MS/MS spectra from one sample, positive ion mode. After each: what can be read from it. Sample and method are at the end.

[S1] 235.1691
    [57.071,13%] [C4H9+ (C11H14O2 lost)]
    [58.961,2%]
    [59.050,1%] [C3H7O+ (C12H16O lost)]
    [69.070,2%] [C5H9+ (C10H14O2 lost)]
    [73.065,1%] [C4H9O+ (C11H14O lost)]
    [81.070,5%] [C6H9+ (C9H14O2 lost)]
    [95.086,5%] [C7H11+ (C8H12O2 lost)]
    [99.987,8%]
    [101.060,2%] [C5H9O2+ (C10H14 lost)]
    [105.070,4%] [C8H9+ (C7H14O2 lost)]
    [109.065,1%] [C7H9O+ (C8H14O lost)]
    [109.102,2%] [C8H13+ (C7H10O2 lost)]
    [113.060,2%] [C6H9O2+ (C9H14 lost)]
    [117.997,2%]
    [119.086,1%] [C9H11+ (C6H12O2 lost)]
    [121.101,2%] [C9H13+ (C6H10O2 lost)]
    [123.117,4%] [C9H15+ (C6H8O2 lost)]
    [133.101,1%] [C10H13+ (C5H10O2 lost)]
    [135.117,2%] [C10H15+ (C5H8O2 lost)]
    [147.116,1%] [C11H15+ (C4H8O2 lost)]
    [161.132,1%] [C12H17+ (C3H6O2 lost)]
    [177.163,1%] [C13H21+ (C2H2O2 lost)]
    [179.107,21%] [C11H15O2+ (C4H8 lost)]
    [188.968,1%]
    [190.159,6%]
    [217.102,2%]
    [217.195,7%]
    [235.169,100%] [C15H23O2+ (precursor)]
What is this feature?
C15H23O2+; most likely C15H22O2 as [M+H]+. No structure assigned. RT = 441 s

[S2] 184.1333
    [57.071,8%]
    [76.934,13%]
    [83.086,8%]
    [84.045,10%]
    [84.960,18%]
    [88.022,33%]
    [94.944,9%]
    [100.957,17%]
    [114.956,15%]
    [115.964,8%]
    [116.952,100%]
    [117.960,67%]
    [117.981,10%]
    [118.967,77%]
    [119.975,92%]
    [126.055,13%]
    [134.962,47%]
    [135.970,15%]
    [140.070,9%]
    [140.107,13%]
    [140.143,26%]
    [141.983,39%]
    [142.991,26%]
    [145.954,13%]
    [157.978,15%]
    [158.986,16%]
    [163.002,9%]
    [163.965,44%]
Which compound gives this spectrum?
Ion formula probably C10H18NO2+. This spectrum alone may not be enough to confirm it. Some main peaks are unassigned, so the spectrum may be mixed. RT = 463 s

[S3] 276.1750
    [56.965,4%]
    [57.071,14%] [C4H9+]
    [58.066,19%] [C3H8N+]
    [58.961,3%]
    [59.050,3%]
    [71.086,7%] [C5H11+]
    [81.070,3%] [C6H9+ (C14H13N lost)]
    [84.081,16%] [C5H10N+ (C15H12 lost)]
    [91.055,3%] [C7H7+ (C13H15N lost)]
    [97.065,9%]
    [99.987,13%]
    [107.085,3%] [C8H11+ (C12H11N lost)]
    [141.013,3%]
    [188.967,3%]
    [191.085,8%] [C15H11+ (C5H11N lost)]
    [196.974,16%]
    [205.101,11%] [C16H13+ (C4H9N lost)]
    [206.979,2%]
    [211.984,4%]
    [214.985,3%]
    [216.093,31%] [C17H12+•]
    [219.991,13%]
    [229.928,4%]
    [231.117,30%] [C18H15+ (C2H7N lost)]
    [234.999,3%]
    [235.169,19%]
    [253.036,2%]
    [276.174,100%] [C20H22N+ (precursor)]
Annotation?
C20H22N+; most likely C20H21N as [M+H]+. No structure assigned. A better scan would help confirm this. RT = 411 s.
Candidates, with the chance of each: cyclobenzaprine, CN(C)CCC=C1c2ccccc2C=Cc2ccccc21 as [M+H]+ (30%) | CN(C)CCC=C1C=c2ccccc2=Cc2ccccc21 as [M+H]+ (6%) | CN(C)CCCC1(O)C=c2ccccc2=Cc2ccccc21 as [M+H-H2O]+ (3%) | other (61%)

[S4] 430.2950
    [90.977,6%]
    [95.086,5%] [C7H11+]
    [105.070,5%] [C8H9+]
    [119.085,5%] [C9H11+]
    [161.132,13%] [C12H17+]
    [163.148,7%] [C12H19+]
    [170.117,29%] [C9H16NO2+]
    [182.117,27%] [C10H16NO2+]
    [196.097,8%] [C10H14NO3+]
    [196.133,5%] [C11H18NO2+]
    [213.164,5%] [C16H21+]
    [214.107,100%] [C10H16NO4+]
    [215.110,6%]
    [217.195,6%] [C16H25+]
    [225.164,5%] [C17H21+]
    [261.185,5%] [C17H25O2+ (C9H15NO2 lost)]
    [311.294,62%]
    [312.297,8%]
    [316.227,8%] [C20H30NO2+ (C6H10O2 lost)]
    [340.228,13%] [C22H30NO2+ (C4H10O2 lost)]
    [355.214,5%]
    [358.238,10%] [C22H32NO3+ (C4H8O lost)]
    [384.289,5%] [C25H38NO2+ (CH2O2 lost)]
    [388.283,8%]
    [394.274,15%] [C26H36NO2+ (2 H2O lost)]
    [412.284,85%] [C26H38NO3+ (H2O lost)]
    [413.288,15%]
    [430.299,11%] [C26H40NO4+ (precursor)]
Which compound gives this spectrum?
[M+H]+ of C26H39NO4, probably CCC(C)c1c(O)c(C(=O)C2C3C(C)CC(C)CC3C=CC2C2(C)OC2C)c(O)n1C. RT = 470 s.
Candidates for C26H39NO4 [M+H]+, with the chance of each: CCC(C)c1c(O)c(C(=O)C2C3C(C)CC(C)CC3C=CC2C2(C)OC2C)c(O)n1C (73%) | C=C(C(C)O)C1C=CC2CC(C)CC(C)C2C1C(O)=C1C(=O)C(C(C)CC)N(C)C1=O (8%) | CC1=CC2CC(C)CC(C)C2C(C(=O)C2=C(O)C(C(C)C)N(C)C2=O)C1C1(C)OC1C (3%) | other (16%)

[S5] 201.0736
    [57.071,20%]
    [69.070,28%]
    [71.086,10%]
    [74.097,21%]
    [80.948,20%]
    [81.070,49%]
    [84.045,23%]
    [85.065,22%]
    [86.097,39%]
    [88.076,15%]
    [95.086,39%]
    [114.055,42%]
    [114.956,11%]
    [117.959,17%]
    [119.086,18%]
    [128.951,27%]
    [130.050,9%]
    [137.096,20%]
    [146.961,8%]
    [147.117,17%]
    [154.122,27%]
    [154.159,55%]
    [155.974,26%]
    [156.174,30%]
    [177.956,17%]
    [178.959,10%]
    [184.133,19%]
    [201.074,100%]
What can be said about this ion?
Small ions: 130.050 C5H8NO3+, 85.065 C5H9O+, 84.045 C4H6NO+, 71.086 C5H11+, 69.070 C5H9+, 57.071 C4H9+. Often a marker: 84.045 (glutamate or glutamine fragment); isomers are possible. Formula: undetermined. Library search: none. RT = 454 s

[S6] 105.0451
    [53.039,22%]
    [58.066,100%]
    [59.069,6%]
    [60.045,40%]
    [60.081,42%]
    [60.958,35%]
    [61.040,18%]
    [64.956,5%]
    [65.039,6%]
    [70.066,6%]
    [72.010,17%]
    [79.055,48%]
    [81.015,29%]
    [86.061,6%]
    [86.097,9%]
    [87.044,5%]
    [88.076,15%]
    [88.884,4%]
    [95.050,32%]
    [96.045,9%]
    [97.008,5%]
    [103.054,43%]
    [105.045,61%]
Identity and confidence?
Formula: undetermined. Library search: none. RT = 422 s

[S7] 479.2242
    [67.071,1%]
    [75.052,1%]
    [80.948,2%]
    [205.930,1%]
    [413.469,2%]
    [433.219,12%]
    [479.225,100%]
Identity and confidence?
Ion formula probably C23H36NaO9+. A better scan would help confirm this. RT = 408 s

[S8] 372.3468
    [70.066,6%] [C4H8N+]
    [70.899,5%]
    [73.029,6%] [C3H5O2+]
    [80.948,12%]
    [88.076,68%] [C4H10NO+]
    [89.060,7%]
    [90.977,10%]
    [95.086,6%] [C7H11+]
    [101.060,5%] [C5H9O2+]
    [106.086,11%] [C4H12NO2+]
    [111.880,5%]
    [133.086,6%]
    [135.059,5%]
    [144.971,5%]
    [146.043,6%]
    [175.034,6%]
    [222.946,5%]
    [226.769,6%]
    [269.264,6%]
    [283.263,100%] [C18H35O2+ (C4H11NO lost)]
    [284.267,5%]
    [311.294,12%] [C20H39O2+ (C2H7NO lost)]
    [344.175,7%]
    [372.346,70%] [C22H46NO3+ (precursor)]
What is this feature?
C22H46NO3+; most likely C22H45NO3 as [M+H]+. No structure assigned. RT = 457 s.
Candidates, with the chance of each: N,N-bis(2-hydroxyethyl)octadecanamide, CCCCCCCCCCCCCCCCCC(=O)N(CCO)CCO as [M+H]+ (7%) | 2-(2-hydroxyethylamino)ethyl octadecanoate, CCCCCCCCCCCCCCCCCC(=O)OCCNCCO as [M+H]+ (7%) | 2-hexadecanoyloxyethyl-(2-hydroxyethyl)-dimethylazanium, CCCCCCCCCCCCCCCC(=O)OCC[N+](C)(C)CCO as [M]+ (3%) | other (83%)

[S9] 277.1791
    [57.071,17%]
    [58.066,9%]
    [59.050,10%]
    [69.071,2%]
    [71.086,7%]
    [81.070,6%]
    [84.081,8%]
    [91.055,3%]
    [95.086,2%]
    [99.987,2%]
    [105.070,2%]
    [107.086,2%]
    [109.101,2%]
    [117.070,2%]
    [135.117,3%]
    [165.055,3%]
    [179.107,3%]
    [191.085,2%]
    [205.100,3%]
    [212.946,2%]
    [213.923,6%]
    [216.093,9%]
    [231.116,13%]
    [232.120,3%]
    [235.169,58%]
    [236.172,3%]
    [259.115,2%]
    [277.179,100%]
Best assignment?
Precursor loses C2H2O to 235.169. Small ions: 84.081 C5H10N+, 81.070 C6H9+, 71.086 C5H11+, 59.050 C3H7O+, 58.066 C3H8N+. Formula: undetermined. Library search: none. RT = 408 s

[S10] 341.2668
    [57.071,7%] [C4H9+]
    [60.045,4%]
    [67.055,2%] [C5H7+]
    [69.070,3%] [C5H9+]
    [80.948,13%]
    [81.070,2%] [C6H9+]
    [83.086,6%] [C6H11+]
    [85.065,2%] [C5H9O+]
    [97.102,4%] [C7H13+]
    [109.101,2%] [C8H13+]
    [155.141,2%]
    [298.273,3%]
    [309.080,2%]
    [341.266,100%] [C18H38NaO4+ (precursor)]
Identity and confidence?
Ion formula probably C18H38NaO4+. This ion alone may not settle the call. RT = 447 s

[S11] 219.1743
    [56.965,1%]
    [57.071,15%] [C4H9+ (C11H14O lost)]
    [81.070,1%] [C6H9+ (C9H14O lost)]
    [82.945,2%]
    [87.044,1%]
    [89.060,1%]
    [93.070,1%] [C7H9+ (C8H14O lost)]
    [95.086,1%]
    [105.070,1%] [C8H9+ (C7H14O lost)]
    [107.086,1%] [C8H11+ (C7H12O lost)]
    [113.060,3%]
    [119.085,1%] [C9H11+ (C6H12O lost)]
    [121.101,1%] [C9H13+ (C6H10O lost)]
    [135.080,1%] [C9H11O+ (C6H12 lost)]
    [135.117,1%] [C10H15+ (C5H8O lost)]
    [136.931,1%]
    [154.941,2%]
    [159.117,1%] [C12H15+ (C3H8O lost)]
    [161.133,1%] [C12H17+ (C3H6O lost)]
    [163.112,6%] [C11H15O+ (C4H8 lost)]
    [172.954,4%]
    [174.129,1%]
    [177.127,1%] [C12H17O+ (C3H6 lost)]
    [185.083,1%]
    [195.970,1%]
    [201.129,1%]
    [203.143,3%] [C14H19O+ (CH4 lost)]
    [219.174,100%] [C15H23O+ (precursor)]
Best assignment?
C15H23O+; most likely C15H22O as [M+H]+. No structure assigned. RT = 403 s.
Candidates, with the chance of each: 3,5-Di-tert-butylbenzaldehyde, CC(C)(C)c1cc(C=O)cc(C(C)(C)C)c1 as [M+H]+ (35%) | 3,5-Di-tert-butyl-4-hydroxybenzyl alcohol, CC(C)(C)c1cc(CO)cc(C(C)(C)C)c1O as [M+H-H2O]+ (8%) | other (57%)

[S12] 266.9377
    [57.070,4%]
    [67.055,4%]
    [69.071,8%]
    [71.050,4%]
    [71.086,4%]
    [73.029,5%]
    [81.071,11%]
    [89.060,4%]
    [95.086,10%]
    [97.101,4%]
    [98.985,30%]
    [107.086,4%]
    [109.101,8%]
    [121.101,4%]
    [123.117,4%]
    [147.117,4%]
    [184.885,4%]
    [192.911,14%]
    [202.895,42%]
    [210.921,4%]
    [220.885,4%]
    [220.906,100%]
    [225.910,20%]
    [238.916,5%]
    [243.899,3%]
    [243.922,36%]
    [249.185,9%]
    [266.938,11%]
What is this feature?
Likely inorganic or metal-containing ion. A better scan would help confirm this. RT = 496 s

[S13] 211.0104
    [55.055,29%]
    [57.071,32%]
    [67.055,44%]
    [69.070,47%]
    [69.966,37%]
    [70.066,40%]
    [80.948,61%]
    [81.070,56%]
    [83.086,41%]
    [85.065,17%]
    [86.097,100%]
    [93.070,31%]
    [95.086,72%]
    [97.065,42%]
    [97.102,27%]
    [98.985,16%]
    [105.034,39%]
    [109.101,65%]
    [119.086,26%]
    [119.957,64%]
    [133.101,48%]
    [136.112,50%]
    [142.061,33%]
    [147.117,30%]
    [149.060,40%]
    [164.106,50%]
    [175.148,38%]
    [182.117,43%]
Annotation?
Formula: undetermined. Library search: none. RT = 478 s

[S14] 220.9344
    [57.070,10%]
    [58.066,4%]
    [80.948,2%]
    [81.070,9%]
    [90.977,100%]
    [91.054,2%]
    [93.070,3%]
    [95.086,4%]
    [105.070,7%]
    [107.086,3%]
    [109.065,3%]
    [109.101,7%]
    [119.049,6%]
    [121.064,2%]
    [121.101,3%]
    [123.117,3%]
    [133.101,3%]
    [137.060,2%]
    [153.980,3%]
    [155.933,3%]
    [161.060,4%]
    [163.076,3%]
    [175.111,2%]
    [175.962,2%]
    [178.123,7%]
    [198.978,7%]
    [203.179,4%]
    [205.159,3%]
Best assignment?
Formula: undetermined. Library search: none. RT = 453 s

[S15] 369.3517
    [55.055,8%] [C4H7+]
    [57.071,28%] [C4H9+]
    [60.081,32%]
    [69.070,11%] [C5H9+]
    [71.086,13%] [C5H11+]
    [80.948,25%]
    [81.070,32%] [C6H9+]
    [83.086,27%] [C6H11+]
    [85.102,11%] [C6H13+]
    [90.977,14%]
    [93.070,8%] [C7H9+]
    [95.086,41%] [C7H11+]
    [107.967,10%]
    [109.101,53%] [C8H13+]
    [119.086,9%] [C9H11+]
    [121.101,12%] [C9H13+]
    [123.117,29%] [C9H15+]
    [124.087,66%]
    [135.117,37%] [C10H15+]
    [147.117,44%] [C11H15+]
    [149.133,8%] [C11H17+]
    [161.132,36%] [C12H17+]
    [175.148,10%] [C13H19+ (C14H26 lost)]
    [193.196,7%] [C14H25+ (C13H20 lost)]
    [203.181,8%]
    [215.180,9%] [C16H23+ (C11H22 lost)]
    [324.327,15%]
    [369.351,100%] [C27H45+ (precursor)]
Best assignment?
The ion is C27H45+. Class: Steroids and steroid derivatives. RT = 501 s.
Candidates, with the chance of each: Cholestan-3-One, CC(C)CCCC(C)C1CCC2C3CCC4CC(=O)CCC4(C)C3CCC12C as [M+H-H2O]+ (18%) | 5-beta-cholestan-3-beta,6-beta-diol, CC(C)CCCC(C)C1CCC2C3CC(O)C4CC(O)CCC4(C)C3CCC12C as [M+H-2H2O]+ (7%) | 5beta-cholestane-3alpha,7alpha-diol, CC(C)CCCC(C)C1CCC2C3C(O)CC4CC(O)CCC4(C)C3CCC12C as [M+H-2H2O]+ (6%) | 5alpha-Hydroxycholesterol, CC(C)CCCC(C)C1CCC2C3CCC4(O)CC(O)CCC4(C)C3CCC12C as [M+H-2H2O]+ (6%) | CC(C)CCCC(C)C1CCC2C3CCC4CC(O)CC(O)C4(C)C3CCC12C as [M+H-2H2O]+ (5%) | other (58%)

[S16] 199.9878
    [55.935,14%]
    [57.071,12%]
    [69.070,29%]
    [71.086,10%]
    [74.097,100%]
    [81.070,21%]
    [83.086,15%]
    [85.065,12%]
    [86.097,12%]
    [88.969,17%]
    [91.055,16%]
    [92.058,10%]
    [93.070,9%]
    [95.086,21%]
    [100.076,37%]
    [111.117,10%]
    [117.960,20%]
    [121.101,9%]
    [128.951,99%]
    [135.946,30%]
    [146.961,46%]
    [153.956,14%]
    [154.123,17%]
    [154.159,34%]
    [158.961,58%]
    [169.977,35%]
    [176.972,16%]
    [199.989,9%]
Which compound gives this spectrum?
Probably not a sample metabolite as such: iron adduct ion, FeC5H8N2O3+. RT = 451 s

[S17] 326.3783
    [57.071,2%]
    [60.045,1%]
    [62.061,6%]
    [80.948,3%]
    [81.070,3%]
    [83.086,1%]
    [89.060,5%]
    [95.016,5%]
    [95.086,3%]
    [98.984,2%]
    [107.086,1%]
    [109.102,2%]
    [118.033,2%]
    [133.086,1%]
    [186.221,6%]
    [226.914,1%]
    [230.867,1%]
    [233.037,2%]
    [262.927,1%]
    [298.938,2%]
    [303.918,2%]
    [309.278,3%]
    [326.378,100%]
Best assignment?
Ion formula probably C22H48N+. A better scan would help confirm this. RT = 404 s

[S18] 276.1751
    [57.071,14%] [C4H9+]
    [58.066,20%] [C3H8N+]
    [58.961,3%]
    [59.050,5%]
    [71.086,5%] [C5H11+]
    [73.029,2%]
    [80.948,5%]
    [81.070,2%] [C6H9+ (C14H13N lost)]
    [84.081,12%] [C5H10N+ (C15H12 lost)]
    [89.060,3%]
    [97.065,4%]
    [99.987,10%]
    [111.958,2%]
    [117.998,4%]
    [135.116,3%] [C10H15+ (C10H7N lost)]
    [145.101,3%] [C11H13+ (C9H9N lost)]
    [151.096,3%]
    [153.070,3%] [C12H9+ (C8H13N lost)]
    [191.085,13%] [C15H11+ (C5H11N lost)]
    [205.101,9%] [C16H13+ (C4H9N lost)]
    [211.919,2%]
    [211.984,3%]
    [216.094,22%] [C17H12+•]
    [229.928,3%]
    [231.116,28%]
    [235.169,12%]
    [276.174,100%] [C20H22N+ (precursor)]
What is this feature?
C20H22N+; most likely C20H21N as [M+H]+. No structure assigned. A better scan would help confirm this. RT = 465 s.
Candidates, with the chance of each: cyclobenzaprine, CN(C)CCC=C1c2ccccc2C=Cc2ccccc21 as [M+H]+ (30%) | CN(C)CCC=C1C=c2ccccc2=Cc2ccccc21 as [M+H]+ (6%) | CN(C)CCCC1(O)C=c2ccccc2=Cc2ccccc21 as [M+H-H2O]+ (4%) | E-10-Hydroxyamitriptyline, CN(C)CCC=C1c2ccccc2CC(O)c2ccccc21 as [M+H-H2O]+ (3%) | other (57%)

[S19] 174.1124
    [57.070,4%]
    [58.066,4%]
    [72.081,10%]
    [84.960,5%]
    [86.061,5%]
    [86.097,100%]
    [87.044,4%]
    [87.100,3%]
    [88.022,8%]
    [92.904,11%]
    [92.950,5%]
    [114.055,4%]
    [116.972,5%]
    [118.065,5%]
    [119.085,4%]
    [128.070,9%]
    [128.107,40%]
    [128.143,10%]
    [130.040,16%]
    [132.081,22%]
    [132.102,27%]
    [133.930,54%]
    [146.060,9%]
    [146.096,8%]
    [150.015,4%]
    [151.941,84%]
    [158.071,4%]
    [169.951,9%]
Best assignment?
C8H16NO3+; most likely C8H15NO3 as [M+H]+. No structure assigned. RT = 470 s

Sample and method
Mass spectrometer: Q Exactive
Run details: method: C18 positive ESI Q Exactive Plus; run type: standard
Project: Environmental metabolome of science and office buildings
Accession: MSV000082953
